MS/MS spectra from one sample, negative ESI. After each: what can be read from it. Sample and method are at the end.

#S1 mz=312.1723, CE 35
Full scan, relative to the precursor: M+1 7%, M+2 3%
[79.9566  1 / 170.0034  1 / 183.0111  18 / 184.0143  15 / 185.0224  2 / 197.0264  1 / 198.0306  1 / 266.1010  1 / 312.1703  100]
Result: Ion C17H27O3S-, likely [M-H]- of C17H28O3S; structure open. Likely class: Benzene and substituted derivatives. What was isolated is the M+1 isotope of that ion. RT 605 s.

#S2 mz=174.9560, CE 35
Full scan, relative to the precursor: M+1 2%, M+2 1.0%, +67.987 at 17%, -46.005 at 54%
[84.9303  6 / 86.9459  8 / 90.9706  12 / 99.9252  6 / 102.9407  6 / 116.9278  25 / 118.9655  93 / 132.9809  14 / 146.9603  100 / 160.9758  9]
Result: Reads as calcium adduct ion (CaC3H3O6-). RT 607 s.

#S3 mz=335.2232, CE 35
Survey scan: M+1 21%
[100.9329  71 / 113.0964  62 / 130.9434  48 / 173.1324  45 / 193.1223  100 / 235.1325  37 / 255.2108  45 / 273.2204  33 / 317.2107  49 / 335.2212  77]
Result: Ion C20H31O4-, likely [M-H]- of C20H32O4; structure open. RT 608 s.
Peak formulas, by exact mass: 335.2212 C20H31O4- (precursor) | 317.2107 C20H29O3- (loss of H2O) | 273.2204 C19H29O- (loss of CH2O3) | 255.2108 C19H27- (loss of CH4O4) | 235.1325 C14H19O3- | 193.1223 C12H17O2- | 173.1324 C13H17- | 113.0964 C7H13O-

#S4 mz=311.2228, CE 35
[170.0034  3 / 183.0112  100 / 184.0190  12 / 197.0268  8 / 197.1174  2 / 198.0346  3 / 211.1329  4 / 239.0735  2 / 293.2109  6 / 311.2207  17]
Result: Composition C18H31O4-; not identified further. The spectrum may be mixed. RT 599 s.

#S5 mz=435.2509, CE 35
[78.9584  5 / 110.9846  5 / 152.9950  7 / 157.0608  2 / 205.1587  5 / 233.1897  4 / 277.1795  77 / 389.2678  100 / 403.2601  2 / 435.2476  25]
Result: Composition C23H35N2O6-; not identified further. This scan alone may not settle the call. The spectrum may be mixed. RT 603 s.

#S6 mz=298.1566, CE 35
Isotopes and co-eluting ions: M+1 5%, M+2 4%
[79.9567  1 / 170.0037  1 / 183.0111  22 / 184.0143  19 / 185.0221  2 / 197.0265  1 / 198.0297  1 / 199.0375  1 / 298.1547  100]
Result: Composition C16H25O3S-; not identified further. What was isolated is the M+1 isotope of that ion. RT 609 s.

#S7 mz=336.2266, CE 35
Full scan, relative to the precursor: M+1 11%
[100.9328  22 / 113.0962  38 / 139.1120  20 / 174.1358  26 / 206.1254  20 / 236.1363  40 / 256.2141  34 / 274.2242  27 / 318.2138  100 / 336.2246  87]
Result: Composition C20H31O4-; not identified further. What was isolated is the M+1 isotope of that ion. RT 598 s.

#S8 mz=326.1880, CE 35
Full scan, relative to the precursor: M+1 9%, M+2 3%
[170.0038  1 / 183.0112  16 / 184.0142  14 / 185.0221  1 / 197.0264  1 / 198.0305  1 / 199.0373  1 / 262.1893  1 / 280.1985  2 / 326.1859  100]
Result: Ion C18H29O3S-, likely [M-H]- of C18H30O3S; structure open. Likely class: Benzene and substituted derivatives. What was isolated is the M+1 isotope of that ion. RT 607 s.

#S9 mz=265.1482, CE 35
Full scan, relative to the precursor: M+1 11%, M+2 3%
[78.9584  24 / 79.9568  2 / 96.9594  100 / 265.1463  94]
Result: Likely Dodecyl sulfate, CCCCCCCCCCCCOS(=O)(=O)O or a close isomer (C12H26O4S, [M-H]-). Likely class: Organic sulfuric acids and derivatives. RT 598 s.
Candidates for C12H26O4S [M-H]-, with the chance of each: 90% Dodecyl sulfate, CCCCCCCCCCCCOS(=O)(=O)O | 10% other
Peak formulas, by exact mass: 265.1463 C12H25O4S- (precursor) | 96.9594 HO4S-

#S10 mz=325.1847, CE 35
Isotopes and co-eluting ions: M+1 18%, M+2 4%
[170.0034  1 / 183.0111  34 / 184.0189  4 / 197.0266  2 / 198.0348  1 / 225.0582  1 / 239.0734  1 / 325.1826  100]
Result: Tentatively 4-dodecan-6-ylbenzenesulfonic acid, CCCCCCC(CCCCC)c1ccc(S(=O)(=O)O)cc1 or a related isomer (C18H30O3S, [M-H]-). RT 596 s.
Candidates for C18H30O3S [M-H]-, with the chance of each: 30% 4-dodecan-3-ylbenzenesulfonic acid, CCCCCCCCCC(CC)c1ccc(S(=O)(=O)O)cc1 | 9% 4-dodecan-2-ylbenzenesulfonic acid, CCCCCCCCCCC(C)c1ccc(S(=O)(=O)O)cc1 | 3% 4-dodecan-6-ylbenzenesulfonic acid, CCCCCCC(CCCCC)c1ccc(S(=O)(=O)O)cc1 | 3% 4-(4,6,8-trimethylnonan-3-yl)benzenesulfonic acid, CCC(c1ccc(S(=O)(=O)O)cc1)C(C)CC(C)CC(C)C | 55% other
Peak formulas, by exact mass: 325.1826 C18H29O3S- (precursor) | 197.0266 C9H9O3S- | 184.0189 C8H8O3S-• | 183.0111 C8H7O3S-

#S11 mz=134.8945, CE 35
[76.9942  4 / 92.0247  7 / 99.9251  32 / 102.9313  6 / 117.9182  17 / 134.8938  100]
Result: Reads as inorganic or metal-containing ion. RT 602 s.

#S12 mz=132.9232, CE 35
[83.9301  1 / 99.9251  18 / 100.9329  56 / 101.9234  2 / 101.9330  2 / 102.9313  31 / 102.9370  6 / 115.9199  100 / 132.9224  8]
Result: Reads as inorganic or metal-containing ion. RT 605 s.

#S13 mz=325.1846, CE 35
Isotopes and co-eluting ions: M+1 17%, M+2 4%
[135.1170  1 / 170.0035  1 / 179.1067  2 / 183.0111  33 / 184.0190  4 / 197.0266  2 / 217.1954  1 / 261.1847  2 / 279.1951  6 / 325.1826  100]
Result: Tentatively 4-dodecan-6-ylbenzenesulfonic acid, CCCCCCC(CCCCC)c1ccc(S(=O)(=O)O)cc1 or a related isomer (C18H30O3S, [M-H]-). RT 605 s.
Candidates for C18H30O3S [M-H]-, with the chance of each: 30% 4-dodecan-3-ylbenzenesulfonic acid, CCCCCCCCCC(CC)c1ccc(S(=O)(=O)O)cc1 | 9% 4-dodecan-2-ylbenzenesulfonic acid, CCCCCCCCCCC(C)c1ccc(S(=O)(=O)O)cc1 | 3% 4-dodecan-6-ylbenzenesulfonic acid, CCCCCCC(CCCCC)c1ccc(S(=O)(=O)O)cc1 | 3% 4-(4,6,8-trimethylnonan-3-yl)benzenesulfonic acid, CCC(c1ccc(S(=O)(=O)O)cc1)C(C)CC(C)CC(C)C | 55% other
Peak formulas, by exact mass: 325.1826 C18H29O3S- (precursor) | 279.1951 C17H27O3- (loss of CH2S) | 261.1847 C17H25O2- (loss of CH4OS) | 197.0266 C9H9O3S- | 184.0190 C8H8O3S-• | 183.0111 C8H7O3S- | 179.1067 C11H15O2-

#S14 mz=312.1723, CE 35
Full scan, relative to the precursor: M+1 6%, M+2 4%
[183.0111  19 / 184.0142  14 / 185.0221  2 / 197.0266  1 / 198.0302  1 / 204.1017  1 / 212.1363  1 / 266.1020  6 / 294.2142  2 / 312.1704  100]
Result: Composition C17H27O3S-; not identified further. What was isolated is the M+1 isotope of that ion. RT 600 s.

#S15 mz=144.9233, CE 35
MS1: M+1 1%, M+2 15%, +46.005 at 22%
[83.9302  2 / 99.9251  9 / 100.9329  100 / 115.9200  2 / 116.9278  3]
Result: Reads as inorganic or metal-containing ion. RT 596 s.

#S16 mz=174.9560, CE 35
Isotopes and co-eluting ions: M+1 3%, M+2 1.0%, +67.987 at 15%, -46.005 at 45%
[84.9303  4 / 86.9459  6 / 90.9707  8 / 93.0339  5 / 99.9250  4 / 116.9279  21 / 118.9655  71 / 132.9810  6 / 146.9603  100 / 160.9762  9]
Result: Reads as calcium adduct ion (CaC3H3O6-). RT 597 s.

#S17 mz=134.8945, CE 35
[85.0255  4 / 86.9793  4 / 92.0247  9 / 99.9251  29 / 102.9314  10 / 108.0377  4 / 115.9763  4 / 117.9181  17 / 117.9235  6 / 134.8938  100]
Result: Reads as inorganic or metal-containing ion. RT 607 s.

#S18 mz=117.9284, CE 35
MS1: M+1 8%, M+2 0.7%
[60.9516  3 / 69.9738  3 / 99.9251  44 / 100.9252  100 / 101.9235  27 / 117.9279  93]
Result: Reads as inorganic or metal-containing ion. This scan alone may not settle the call. RT 595 s.

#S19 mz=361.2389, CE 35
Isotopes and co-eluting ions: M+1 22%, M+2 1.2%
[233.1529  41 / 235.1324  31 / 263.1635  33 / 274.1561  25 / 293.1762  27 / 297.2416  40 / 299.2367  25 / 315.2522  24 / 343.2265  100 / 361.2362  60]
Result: A weak lead: FA 22:5;O2, C22H34O4, [M-H]-. RT 607 s.
Peak formulas, by exact mass: 361.2362 C22H33O4- (precursor) | 343.2265 C22H31O3- (loss of H2O) | 299.2367 C21H31O- (loss of CH2O3) | 274.1561 C17H22O3-• | 263.1635 C16H23O3- (loss of C6H10O) | 235.1324 C14H19O3- | 233.1529 C15H21O2-

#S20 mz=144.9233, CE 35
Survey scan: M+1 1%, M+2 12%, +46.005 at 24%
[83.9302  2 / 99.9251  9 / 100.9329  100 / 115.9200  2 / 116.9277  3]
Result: Reads as inorganic or metal-containing ion. RT 606 s.

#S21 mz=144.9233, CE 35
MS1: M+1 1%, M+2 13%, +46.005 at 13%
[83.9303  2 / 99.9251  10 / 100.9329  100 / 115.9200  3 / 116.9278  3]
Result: Reads as inorganic or metal-containing ion. RT 601 s.

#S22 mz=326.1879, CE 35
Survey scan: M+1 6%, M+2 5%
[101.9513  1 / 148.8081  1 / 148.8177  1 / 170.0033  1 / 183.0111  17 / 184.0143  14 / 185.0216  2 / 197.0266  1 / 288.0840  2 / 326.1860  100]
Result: Ion C18H29O3S-, likely [M-H]- of C18H30O3S; structure open. Likely class: Benzene and substituted derivatives. What was isolated is the M+1 isotope of that ion. RT 599 s.

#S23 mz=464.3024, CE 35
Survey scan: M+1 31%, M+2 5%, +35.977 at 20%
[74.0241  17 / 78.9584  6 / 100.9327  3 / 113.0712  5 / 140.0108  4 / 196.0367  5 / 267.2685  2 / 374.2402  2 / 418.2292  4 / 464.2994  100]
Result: Tentative composition C26H42NO6-. Likely class: Steroids and steroid derivatives. RT 602 s.
Candidates for C26H43NO6 [M-H]-, with the chance of each: 5% CC(CCC(=O)NCC(=O)O)C1CCC2C3CC(O)C4CC(O)CCC4(C)C3CC(O)C12C | 4% CC(CCC(=O)NCC(=O)O)C1CCC2C3(O)CCC4CC(O)CCC4(C)C3CC(O)C12C | 4% CC(CCC(=O)NCC(=O)O)C1CCC2C3C(O)CC4CC(O)CCC4(C)C3CC(C)C12O | 3% glycohyocholic acid, CC(CCC(=O)NCC(=O)O)C1CCC2C3C(O)C(O)C4CC(O)CCC4(C)C3CCC12C | 84% other
Peak formulas, by exact mass: 464.2994 C26H42NO6- (precursor) | 267.2685 C18H35O- | 196.0367 C9H8O5-• | 140.0108 C6H4O4-• | 74.0241 C2H4NO2-

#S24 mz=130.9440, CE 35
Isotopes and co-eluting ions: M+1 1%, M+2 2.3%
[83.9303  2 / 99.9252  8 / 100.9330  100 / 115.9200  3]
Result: Reads as inorganic or metal-containing ion. RT 605 s.

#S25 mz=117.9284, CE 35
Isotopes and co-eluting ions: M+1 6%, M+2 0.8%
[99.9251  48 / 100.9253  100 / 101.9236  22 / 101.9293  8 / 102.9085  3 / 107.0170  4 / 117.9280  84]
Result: Reads as inorganic or metal-containing ion. This scan alone may not settle the call. RT 601 s.

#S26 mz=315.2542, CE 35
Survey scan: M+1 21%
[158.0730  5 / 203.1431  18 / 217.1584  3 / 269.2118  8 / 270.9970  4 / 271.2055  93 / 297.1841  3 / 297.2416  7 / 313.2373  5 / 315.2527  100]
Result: Ion C18H35O4-, likely [M-H]- of C18H36O4; structure open. RT 609 s.

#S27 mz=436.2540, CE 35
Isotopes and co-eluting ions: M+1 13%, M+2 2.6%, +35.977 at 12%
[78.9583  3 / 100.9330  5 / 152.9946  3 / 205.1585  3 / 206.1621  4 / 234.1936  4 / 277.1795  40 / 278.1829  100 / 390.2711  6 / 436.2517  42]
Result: Ion C23H35N2O6-, likely [M-H]- of C23H36N2O6; structure open. Likely class: Carboxylic acids and derivatives. What was isolated is the M+1 isotope of that ion. RT 599 s.

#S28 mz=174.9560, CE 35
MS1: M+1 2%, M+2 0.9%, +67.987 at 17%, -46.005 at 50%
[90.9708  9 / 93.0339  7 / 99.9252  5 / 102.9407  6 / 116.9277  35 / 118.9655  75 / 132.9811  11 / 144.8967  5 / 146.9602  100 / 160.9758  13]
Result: Reads as calcium adduct ion (CaC3H3O6-). RT 602 s.

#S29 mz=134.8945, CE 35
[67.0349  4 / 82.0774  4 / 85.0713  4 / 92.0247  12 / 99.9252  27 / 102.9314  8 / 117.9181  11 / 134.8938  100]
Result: Reads as inorganic or metal-containing ion. RT 597 s.

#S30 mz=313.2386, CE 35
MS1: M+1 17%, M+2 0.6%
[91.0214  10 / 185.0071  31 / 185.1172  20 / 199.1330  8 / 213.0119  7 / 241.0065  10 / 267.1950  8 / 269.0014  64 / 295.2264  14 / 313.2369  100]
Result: Composition C18H33O4-; not identified further. RT 609 s.

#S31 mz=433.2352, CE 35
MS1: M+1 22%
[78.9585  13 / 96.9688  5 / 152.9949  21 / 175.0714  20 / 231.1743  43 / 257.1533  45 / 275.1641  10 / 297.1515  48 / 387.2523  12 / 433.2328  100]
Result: Ion C23H33N2O6-, likely [M-H]- of C23H34N2O6; structure open. RT 597 s.
Candidates for C23H34N2O6 [M-H]-, with the chance of each: 19% CC(C)(C)c1cc(C=CC(=O)OCCNC(=O)C(=O)NCCO)cc(C(C)(C)C)c1O (in silico) | 81% other
Peak formulas, by exact mass: 433.2328 C23H33N2O6- (precursor) | 297.1515 C22H19N-• | 275.1641 C17H23O3- | 257.1533 C17H21O2- | 231.1743 C16H23O- | 175.0714 C6H11N2O4-

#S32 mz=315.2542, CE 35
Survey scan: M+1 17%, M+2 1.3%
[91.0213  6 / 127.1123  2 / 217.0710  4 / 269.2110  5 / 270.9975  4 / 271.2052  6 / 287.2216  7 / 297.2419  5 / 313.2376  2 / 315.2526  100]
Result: Ion C18H35O4-, likely [M-H]- of C18H36O4; structure open. RT 599 s.

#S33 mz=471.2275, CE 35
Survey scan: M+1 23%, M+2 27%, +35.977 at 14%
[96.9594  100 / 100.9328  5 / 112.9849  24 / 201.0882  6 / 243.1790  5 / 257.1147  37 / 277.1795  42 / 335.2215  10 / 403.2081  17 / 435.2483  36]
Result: Tentative composition C23H36ClN2O6-. RT 595 s.

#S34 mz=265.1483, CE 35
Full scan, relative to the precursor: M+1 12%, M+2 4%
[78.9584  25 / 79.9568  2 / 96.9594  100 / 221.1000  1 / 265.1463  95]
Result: Likely Dodecyl sulfate, CCCCCCCCCCCCOS(=O)(=O)O or a close isomer (C12H26O4S, [M-H]-). Likely class: Organic sulfuric acids and derivatives. RT 603 s.
Candidates for C12H26O4S [M-H]-, with the chance of each: 89% Dodecyl sulfate, CCCCCCCCCCCCOS(=O)(=O)O | 11% other
Peak formulas, by exact mass: 265.1463 C12H25O4S- (precursor) | 96.9594 HO4S-

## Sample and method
Sample origin: Homo sapiens
Acquired on: Thermo Fusion Tribrid Orbitrap
Preparation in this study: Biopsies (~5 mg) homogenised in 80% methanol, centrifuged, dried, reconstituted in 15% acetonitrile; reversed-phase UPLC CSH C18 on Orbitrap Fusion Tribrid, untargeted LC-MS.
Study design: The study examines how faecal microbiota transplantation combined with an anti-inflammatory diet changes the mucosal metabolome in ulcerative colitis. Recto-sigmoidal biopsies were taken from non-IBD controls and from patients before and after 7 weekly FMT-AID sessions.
Clinical group: ulcerative colitis
Material: colon biopsy
Treatment: before FMT-AID
Sample: chromatography: Reversed phase; ACQUITY UPLC CSH C18 (100 x 1 mm, 1.7 um)
Project: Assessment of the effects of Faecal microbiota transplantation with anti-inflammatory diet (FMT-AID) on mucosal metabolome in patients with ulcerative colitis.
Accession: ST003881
